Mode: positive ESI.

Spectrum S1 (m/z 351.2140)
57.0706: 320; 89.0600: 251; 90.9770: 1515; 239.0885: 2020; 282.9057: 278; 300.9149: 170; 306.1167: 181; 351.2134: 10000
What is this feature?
Small ions: 89.0600 C4H9O2+, 57.0706 C4H9+. Elutes at 7.4 min.

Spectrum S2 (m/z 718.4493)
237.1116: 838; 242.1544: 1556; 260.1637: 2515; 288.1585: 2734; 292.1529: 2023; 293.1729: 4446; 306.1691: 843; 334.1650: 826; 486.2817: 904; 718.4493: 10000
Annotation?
Unknown. Elutes at 8.8 min.

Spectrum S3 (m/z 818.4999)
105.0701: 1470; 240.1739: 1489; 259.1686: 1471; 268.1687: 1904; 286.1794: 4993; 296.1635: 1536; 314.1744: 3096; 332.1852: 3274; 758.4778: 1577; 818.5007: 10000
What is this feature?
Mass differences fit C2H4O2 to 758.4778. Small ions: 105.0701 C8H9+. Elutes at 9.0 min.

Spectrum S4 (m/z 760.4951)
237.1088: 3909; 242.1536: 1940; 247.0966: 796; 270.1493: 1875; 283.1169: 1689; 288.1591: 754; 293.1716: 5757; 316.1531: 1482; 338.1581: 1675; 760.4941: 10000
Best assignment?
No confident match or formula. Elutes at 9.4 min.

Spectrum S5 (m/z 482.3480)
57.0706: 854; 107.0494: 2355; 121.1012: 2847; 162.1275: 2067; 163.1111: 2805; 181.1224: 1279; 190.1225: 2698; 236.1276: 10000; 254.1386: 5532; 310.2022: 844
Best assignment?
Best ion formula, uncertain: C27H48NO6+. Estimated probability 0.68. Elutes at 8.3 min.
Peak formulas, by exact mass: m/z 310.2022 C17H28NO4+; m/z 254.1386 C13H20NO4+; m/z 236.1276 C13H18NO3+; m/z 190.1225 C12H16NO+; m/z 181.1224 C11H17O2+; m/z 163.1111 C11H15O+; m/z 162.1275 C11H16N+; m/z 121.1012 C9H13+; m/z 107.0494 C7H7O+; m/z 57.0706 C4H9+

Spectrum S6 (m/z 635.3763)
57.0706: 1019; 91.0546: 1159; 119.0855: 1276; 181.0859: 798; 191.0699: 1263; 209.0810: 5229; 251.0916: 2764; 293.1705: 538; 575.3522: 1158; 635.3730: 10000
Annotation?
Small ions: 119.0855 C9H11+, 91.0546 C7H7+, 57.0706 C4H9+. Commonly read as 91.0546 (benzyl or tropylium), though other structures fit. Elutes at 8.8 min.

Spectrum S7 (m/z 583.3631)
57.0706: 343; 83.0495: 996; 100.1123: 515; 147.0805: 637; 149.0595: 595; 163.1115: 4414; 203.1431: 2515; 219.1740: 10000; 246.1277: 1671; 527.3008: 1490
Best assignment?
Best ion formula, uncertain: C35H51O7+. Estimated probability 0.79. Elutes at 8.1 min.
Chance of each structure for C35H50O7 [M+H]+: CC(C)(C)c1cc(CCC(=O)OC(=O)OC(=O)CCc2cc(C(C)(C)C)c(O)c(C(C)(C)C)c2)cc(C(C)(C)C)c1O (0.12); other (0.88)
Peak formulas, by exact mass: m/z 527.3008 C31H43O7+ loss of C4H8; m/z 219.1740 C15H23O+; m/z 203.1431 C14H19O+; m/z 163.1115 C11H15O+; m/z 149.0595 C9H9O2+; m/z 147.0805 C10H11O+; m/z 83.0495 C5H7O+

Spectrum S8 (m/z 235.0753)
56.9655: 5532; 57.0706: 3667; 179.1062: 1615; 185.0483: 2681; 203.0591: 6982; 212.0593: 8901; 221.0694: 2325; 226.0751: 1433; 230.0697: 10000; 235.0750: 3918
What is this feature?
Small ions: 57.0706 C4H9+. Elutes at 7.3 min.

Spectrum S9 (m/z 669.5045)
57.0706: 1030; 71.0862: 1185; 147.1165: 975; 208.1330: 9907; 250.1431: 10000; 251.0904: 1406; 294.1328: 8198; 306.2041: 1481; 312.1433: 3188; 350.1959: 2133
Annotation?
Small ions: 71.0862 C5H11+, 57.0706 C4H9+. Tentative formulas, best first: C37H69N2O8+ (score 0.17, explains 98%). Elutes at 9.6 min.

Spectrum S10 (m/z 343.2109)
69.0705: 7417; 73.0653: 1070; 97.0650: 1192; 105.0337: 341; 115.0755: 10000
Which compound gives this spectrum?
Tentative formulas, best first: C18H31O6+ (score 0.75, explains 86%). Assuming C18H31O6+: fragments: 115.0755 C6H11O2+, 97.0650 C6H9O+, 73.0653 C4H9O+, 69.0705 C5H9+. Elutes at 5.9 min.

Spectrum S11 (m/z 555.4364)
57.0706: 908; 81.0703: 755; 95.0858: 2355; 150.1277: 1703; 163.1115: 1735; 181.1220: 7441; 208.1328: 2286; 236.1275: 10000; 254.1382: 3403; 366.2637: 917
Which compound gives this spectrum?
Small ions: 150.1277 C10H16N+, 95.0858 C7H11+, 81.0703 C6H9+, 57.0706 C4H9+. Tentative formulas, best first: C31H59N2O6+ (score 0.33, explains 97%). Elutes at 9.0 min.

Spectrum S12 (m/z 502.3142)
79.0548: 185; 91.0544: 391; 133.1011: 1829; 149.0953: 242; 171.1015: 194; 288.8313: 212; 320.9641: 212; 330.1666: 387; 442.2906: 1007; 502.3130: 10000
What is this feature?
[M+NH4]+ of C29H40O6; best candidate, uncertain: CCCc1ccc(C2OC(C(O)CO)C3OC(c4ccc(CCC)cc4)OC(CCC)C3O2)cc1. Estimated probability 0.57. Elutes at 8.4 min.
Peak formulas, by exact mass: m/z 502.3130 C29H44NO6+ (precursor); m/z 171.1015 C9H15O3+; m/z 149.0953 C10H13O+; m/z 133.1011 C10H13+; m/z 91.0544 C7H7+; m/z 79.0548 C6H7+

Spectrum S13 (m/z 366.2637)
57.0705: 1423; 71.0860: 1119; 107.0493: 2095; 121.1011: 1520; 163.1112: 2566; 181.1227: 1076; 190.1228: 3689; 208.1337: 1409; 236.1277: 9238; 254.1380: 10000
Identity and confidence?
Best ion formula, uncertain: C21H36NO4+. Estimated probability 0.83. Elutes at 9.1 min.
Peak formulas, by exact mass: m/z 254.1380 C13H20NO4+; m/z 236.1277 C13H18NO3+; m/z 208.1337 C12H18NO2+; m/z 190.1228 C12H16NO+; m/z 181.1227 C11H17O2+; m/z 163.1112 C11H15O+; m/z 121.1011 C9H13+; m/z 107.0493 C7H7O+; m/z 71.0860 C5H11+; m/z 57.0705 C4H9+

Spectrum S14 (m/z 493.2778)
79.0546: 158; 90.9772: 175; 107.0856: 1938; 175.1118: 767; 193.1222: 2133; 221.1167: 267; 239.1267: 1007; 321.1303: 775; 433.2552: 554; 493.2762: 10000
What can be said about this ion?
Ion C25H42NaO8+, likely [M+Na]+ of C25H42O8; structure open. Estimated probability 0.83. Elutes at 7.1 min.
Peak formulas, by exact mass: m/z 493.2762 C25H42NaO8+ (precursor); m/z 433.2552 C23H38NaO6+ loss of C2H4O2; m/z 321.1303 C15H22NaO6+; m/z 193.1222 C12H17O2+; m/z 175.1118 C12H15O+; m/z 107.0856 C8H11+; m/z 79.0546 C6H7+

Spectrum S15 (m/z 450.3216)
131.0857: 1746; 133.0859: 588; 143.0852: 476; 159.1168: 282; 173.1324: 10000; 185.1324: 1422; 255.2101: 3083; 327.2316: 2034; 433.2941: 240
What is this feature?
Likely CC(C)c1ccc2c(c1)CCC1C(C)(C(=O)OCCOCCOCCO)CCCC21C (C26H40O5, [M+NH4]+). Class: Prenol lipids. Estimated probability 0.75. Elutes at 7.1 min.
Chance of each structure for C26H40O5 [M+NH4]+: CC(C)c1ccc2c(c1)CCC1C(C)(C(=O)OCCOCCOCCO)CCCC21C (0.75); other (0.25)
Peak formulas, by exact mass: m/z 255.2101 C19H27+ (*C1(C)CCCC2(C)c3ccc(C(C)C)cc3CCC12); m/z 185.1324 C14H17+; m/z 173.1324 C13H17+; m/z 143.0852 C11H11+; m/z 131.0857 C10H11+

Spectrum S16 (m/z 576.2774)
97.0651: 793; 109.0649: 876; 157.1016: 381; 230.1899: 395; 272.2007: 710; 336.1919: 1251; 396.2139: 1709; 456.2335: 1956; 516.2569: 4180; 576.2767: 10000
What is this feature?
Mass differences fit C2H4O2 to 516.2569, C6H12O6 to 396.2139. Small ions: 157.1016 C12H13+. Tentative formulas, best first: C23H47NO13P+ (score 0.14, explains 92%). Elutes at 5.6 min.

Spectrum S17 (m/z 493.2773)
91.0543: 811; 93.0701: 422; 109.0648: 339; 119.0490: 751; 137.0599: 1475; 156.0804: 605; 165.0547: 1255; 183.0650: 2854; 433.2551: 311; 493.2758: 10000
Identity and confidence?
Ion C25H42NaO8+, likely [M+Na]+ of C25H42O8; structure open. Estimated probability 0.73. Elutes at 7.9 min.
Peak formulas, by exact mass: m/z 493.2758 C25H42NaO8+ (precursor); m/z 433.2551 C23H38NaO6+ loss of C2H4O2; m/z 183.0650 C9H11O4+; m/z 165.0547 C9H9O3+; m/z 137.0599 C8H9O2+; m/z 119.0490 C8H7O+; m/z 109.0648 C7H9O+; m/z 93.0701 C7H9+; m/z 91.0543 C7H7+

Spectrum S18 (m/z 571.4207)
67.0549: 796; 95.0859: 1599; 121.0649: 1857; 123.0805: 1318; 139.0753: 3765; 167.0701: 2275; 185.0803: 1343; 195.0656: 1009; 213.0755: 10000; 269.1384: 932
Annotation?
Best ion formula, uncertain: C32H59O8+. Estimated probability 0.53. Elutes at 9.5 min.
Peak formulas, by exact mass: m/z 269.1384 C14H21O5+; m/z 213.0755 C10H13O5+; m/z 195.0656 C10H11O4+; m/z 185.0803 C9H13O4+; m/z 167.0701 C9H11O3+; m/z 139.0753 C8H11O2+; m/z 123.0805 C8H11O+; m/z 121.0649 C8H9O+; m/z 95.0859 C7H11+; m/z 67.0549 C5H7+

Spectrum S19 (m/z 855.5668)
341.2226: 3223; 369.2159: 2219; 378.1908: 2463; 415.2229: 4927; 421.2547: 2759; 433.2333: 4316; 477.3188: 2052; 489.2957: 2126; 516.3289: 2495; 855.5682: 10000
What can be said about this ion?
No confident match or formula. Elutes at 9.6 min.

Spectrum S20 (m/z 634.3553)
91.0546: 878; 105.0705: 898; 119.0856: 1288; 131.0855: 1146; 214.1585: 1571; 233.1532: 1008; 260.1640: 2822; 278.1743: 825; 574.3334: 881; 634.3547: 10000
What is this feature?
Best ion formula, uncertain: C30H48N7O8+. The call may need more than this one scan. Estimated probability 0.67. Elutes at 7.5 min.
Peak formulas, by exact mass: m/z 634.3547 C30H48N7O8+ (precursor); m/z 574.3334 C28H44N7O6+ loss of C2H4O2; m/z 233.1532 C15H21O2+; m/z 214.1585 C15H20N+; m/z 131.0855 C10H11+; m/z 119.0856 C9H11+; m/z 105.0705 C8H9+; m/z 91.0546 C7H7+

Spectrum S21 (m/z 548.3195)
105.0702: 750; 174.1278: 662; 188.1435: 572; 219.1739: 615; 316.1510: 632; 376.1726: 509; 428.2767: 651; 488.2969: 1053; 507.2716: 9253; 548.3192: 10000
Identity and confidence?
Best ion formula, uncertain: C28H47NNaO8+. A better scan would help confirm this. Elutes at 7.6 min.

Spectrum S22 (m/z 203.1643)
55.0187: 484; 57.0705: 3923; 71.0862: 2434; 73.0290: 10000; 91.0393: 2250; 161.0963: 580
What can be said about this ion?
Ion C11H23O3+, likely [M+H]+ of C11H22O3; structure open. Estimated probability 0.89. Elutes at 9.1 min.
Chance of each structure for C11H22O3 [M+H]+: butyl 3-butoxypropanoate, CCCCOCCC(=O)OCCCC (0.07); 2,3-dibutoxypropanal, CCCCOCC(C=O)OCCCC (0.04); 1,1-dibutoxypropan-2-one, CCCCOC(OCCCC)C(C)=O (0.04); 1,3-dibutoxypropan-2-one, CCCCOCC(=O)COCCCC (in silico) (0.04); other (0.81)
Peak formulas, by exact mass: m/z 91.0393 C3H7O3+; m/z 73.0290 C3H5O2+; m/z 71.0862 C5H11+; m/z 57.0705 C4H9+; m/z 55.0187 C3H3O+

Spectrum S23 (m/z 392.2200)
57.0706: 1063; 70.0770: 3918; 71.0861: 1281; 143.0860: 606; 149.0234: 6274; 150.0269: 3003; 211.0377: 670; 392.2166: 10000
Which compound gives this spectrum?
Small ions: 143.0860 C11H11+, 71.0861 C5H11+, 57.0706 C4H9+. Elutes at 7.4 min.

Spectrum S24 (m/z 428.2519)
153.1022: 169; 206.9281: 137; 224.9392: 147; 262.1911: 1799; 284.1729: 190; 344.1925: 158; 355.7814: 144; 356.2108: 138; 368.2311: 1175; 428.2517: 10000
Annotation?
Ion C22H35N3NaO4+, likely [M+Na]+ of C22H35N3O4; structure open. Estimated probability 0.77. Elutes at 5.7 min.
Peak formulas, by exact mass: m/z 428.2517 C22H35N3NaO4+ (precursor); m/z 368.2311 C20H31N3NaO2+ loss of C2H4O2; m/z 344.1925 C17H27N3NaO3+ loss of C5H8O; m/z 284.1729 C15H23N3NaO+; m/z 153.1022 C8H13N2O+

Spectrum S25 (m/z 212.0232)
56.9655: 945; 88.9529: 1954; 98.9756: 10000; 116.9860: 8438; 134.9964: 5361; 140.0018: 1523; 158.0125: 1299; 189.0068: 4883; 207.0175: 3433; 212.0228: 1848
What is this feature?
Tentative formulas, best first: C8H7ClN3O2+ (score 0.20, explains 55%). Elutes at 6.5 min.

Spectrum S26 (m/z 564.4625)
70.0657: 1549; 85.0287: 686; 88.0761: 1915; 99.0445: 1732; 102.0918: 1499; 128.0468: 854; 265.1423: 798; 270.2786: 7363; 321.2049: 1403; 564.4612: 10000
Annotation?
Tentative formulas, best first: C34H62NO5+ (score 0.81, explains 94%). Assuming C34H62NO5+: assigned ions: 321.2049 C19H29O4+, 270.2786 C17H36NO+, 265.1423 C15H21O4+, 99.0445 C5H7O2+, 85.0287 C4H5O2+. Elutes at 7.7 min.

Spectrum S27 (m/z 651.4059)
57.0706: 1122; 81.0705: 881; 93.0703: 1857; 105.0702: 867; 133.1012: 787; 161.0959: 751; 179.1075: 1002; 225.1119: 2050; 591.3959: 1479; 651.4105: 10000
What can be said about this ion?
Small ions: 133.1012 C10H13+, 105.0702 C8H9+, 93.0703 C7H9+, 81.0705 C6H9+, 57.0706 C4H9+. Elutes at 9.0 min.

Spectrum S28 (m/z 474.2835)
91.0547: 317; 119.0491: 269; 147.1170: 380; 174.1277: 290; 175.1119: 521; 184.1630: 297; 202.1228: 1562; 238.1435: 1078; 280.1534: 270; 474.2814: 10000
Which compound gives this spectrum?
Best ion formula, uncertain: C25H41NNaO6+. Estimated probability 0.80. Elutes at 7.7 min.
Peak formulas, by exact mass: m/z 474.2814 C25H41NNaO6+ (precursor); m/z 202.1228 C13H16NO+; m/z 175.1119 C12H15O+; m/z 174.1277 C12H16N+; m/z 147.1170 C11H15+; m/z 119.0491 C8H7O+; m/z 91.0547 C7H7+

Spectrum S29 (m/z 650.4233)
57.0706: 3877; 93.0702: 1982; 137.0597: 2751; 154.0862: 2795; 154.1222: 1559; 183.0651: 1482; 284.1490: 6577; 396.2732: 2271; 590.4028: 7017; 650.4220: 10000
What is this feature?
Ion C34H61NNaO9+, likely [M+Na]+ of C34H61NO9; structure open. A better scan would help confirm this. Estimated probability 0.77. Elutes at 8.8 min.
Peak formulas, by exact mass: m/z 650.4220 C34H61NNaO9+ (precursor); m/z 590.4028 C32H57NNaO7+ loss of C2H4O2; m/z 183.0651 C9H11O4+; m/z 154.1222 C9H16NO+; m/z 154.0862 C8H12NO2+; m/z 137.0597 C8H9O2+; m/z 93.0702 C7H9+; m/z 57.0706 C4H9+

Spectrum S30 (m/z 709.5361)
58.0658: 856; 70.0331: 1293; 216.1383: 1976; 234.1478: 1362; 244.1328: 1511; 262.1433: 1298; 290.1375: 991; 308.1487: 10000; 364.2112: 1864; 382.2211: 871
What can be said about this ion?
Small ions: 58.0658 C3H8N+. Tentative formulas, best first: C40H73N2O8+ (score 0.12, explains 94%). Elutes at 9.6 min.

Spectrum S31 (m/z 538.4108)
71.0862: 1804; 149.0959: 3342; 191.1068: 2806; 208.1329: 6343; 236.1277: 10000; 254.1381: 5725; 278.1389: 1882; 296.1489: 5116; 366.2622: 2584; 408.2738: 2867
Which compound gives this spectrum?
Ion C31H56NO6+, likely [M+H]+ of C31H55NO6; structure open. Estimated probability 0.90. Elutes at 8.6 min.
Peak formulas, by exact mass: m/z 408.2738 C23H38NO5+; m/z 366.2622 C21H36NO4+; m/z 296.1489 C15H22NO5+; m/z 278.1389 C15H20NO4+; m/z 254.1381 C13H20NO4+; m/z 236.1277 C13H18NO3+; m/z 208.1329 C12H18NO2+; m/z 191.1068 C12H15O2+; m/z 149.0959 C10H13O+; m/z 71.0862 C5H11+

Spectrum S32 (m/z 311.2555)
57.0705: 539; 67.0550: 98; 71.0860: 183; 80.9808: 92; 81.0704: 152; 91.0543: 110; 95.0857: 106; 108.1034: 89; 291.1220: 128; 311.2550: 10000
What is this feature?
Small ions: 95.0857 C7H11+, 91.0543 C7H7+, 81.0704 C6H9+, 71.0860 C5H11+, 67.0550 C5H7+, 57.0705 C4H9+. Commonly read as 91.0543 (benzyl or tropylium), though other structures fit. Elutes at 7.4 min.

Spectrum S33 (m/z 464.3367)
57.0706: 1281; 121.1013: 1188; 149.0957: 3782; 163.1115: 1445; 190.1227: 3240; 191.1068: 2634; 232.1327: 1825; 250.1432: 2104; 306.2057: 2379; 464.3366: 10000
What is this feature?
Best ion formula, uncertain: C27H46NO5+. Estimated probability 0.81. Elutes at 8.5 min.
Peak formulas, by exact mass: m/z 464.3366 C27H46NO5+ (precursor); m/z 306.2057 C18H28NO3+; m/z 250.1432 C14H20NO3+; m/z 232.1327 C14H18NO2+; m/z 191.1068 C12H15O2+; m/z 190.1227 C12H16NO+; m/z 163.1115 C11H15O+; m/z 149.0957 C10H13O+; m/z 121.1013 C9H13+; m/z 57.0706 C4H9+

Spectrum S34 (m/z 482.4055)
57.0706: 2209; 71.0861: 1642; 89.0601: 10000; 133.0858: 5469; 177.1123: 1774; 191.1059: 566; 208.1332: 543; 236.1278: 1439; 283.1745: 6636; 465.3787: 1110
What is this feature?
Ion C25H56NO7+, likely [M+NH4]+ of C25H52O7; structure open. Class: Organooxygen compounds. Estimated probability 0.89. Elutes at 7.5 min.
Chance of each structure for C25H52O7 [M+NH4]+: CCCCCCCCCCCCCOCCOCCOCCOCCOCCOCCO (0.28); CCCCCCCCCCCC(C)OCCOCCOCCOCCOCCOCCO (in silico) (0.06); other (0.66)
Peak formulas, by exact mass: m/z 465.3787 C25H53O7+ loss of NH3; m/z 283.1745 C12H27O7+; m/z 208.1332 C12H18NO2+; m/z 191.1059 C12H15O2+; m/z 71.0861 C5H11+; m/z 57.0706 C4H9+

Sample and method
MS platform: Q Exactive Plus
Extract: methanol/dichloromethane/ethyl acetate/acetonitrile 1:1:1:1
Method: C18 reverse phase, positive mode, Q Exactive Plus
Material: backyard soil
Setting: city: Binger
State: OK
Project: Universtiy of Oklahoma USA soils 2019
MassIVE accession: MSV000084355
